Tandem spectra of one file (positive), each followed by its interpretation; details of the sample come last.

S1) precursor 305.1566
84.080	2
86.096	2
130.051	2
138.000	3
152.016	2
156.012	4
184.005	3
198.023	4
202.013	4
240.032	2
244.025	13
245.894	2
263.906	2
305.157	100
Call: By mass alone: 86.096 C5H12N+. No formula scored well. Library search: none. Retention time: 3.4 min.

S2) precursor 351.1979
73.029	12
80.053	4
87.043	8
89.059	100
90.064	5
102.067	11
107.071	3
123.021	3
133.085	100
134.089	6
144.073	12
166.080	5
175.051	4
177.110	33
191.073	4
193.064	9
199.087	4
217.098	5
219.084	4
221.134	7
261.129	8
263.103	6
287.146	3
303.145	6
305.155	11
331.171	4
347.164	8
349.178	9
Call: Precursor loses C2H6O to 305.155. By mass alone: 89.059 C4H9O2+, 73.029 C3H5O2+. Often a marker: 89.059 (polyethylene glycol unit); isomers are possible. No formula scored well. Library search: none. Retention time: 4.2 min.

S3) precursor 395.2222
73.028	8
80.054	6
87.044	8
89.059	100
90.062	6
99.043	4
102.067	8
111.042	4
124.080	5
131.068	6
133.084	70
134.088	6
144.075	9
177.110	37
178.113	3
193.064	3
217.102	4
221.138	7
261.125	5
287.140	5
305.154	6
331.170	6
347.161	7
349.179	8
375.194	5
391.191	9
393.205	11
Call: By mass alone: 89.059 C4H9O2+, 87.044 C4H7O2+, 73.028 C3H5O2+. Often a marker: 89.059 (polyethylene glycol unit); isomers are possible. No formula scored well. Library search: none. Retention time: 4.3 min.

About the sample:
Organism: Mus musculus
Instrument: maXis
Preparation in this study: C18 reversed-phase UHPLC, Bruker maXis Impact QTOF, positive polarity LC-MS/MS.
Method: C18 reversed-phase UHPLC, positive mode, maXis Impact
Dataset: SEED - Role of type I and type II natural killer T (NKT) cells in NASH (Non-alcoholic steatohepatitis)
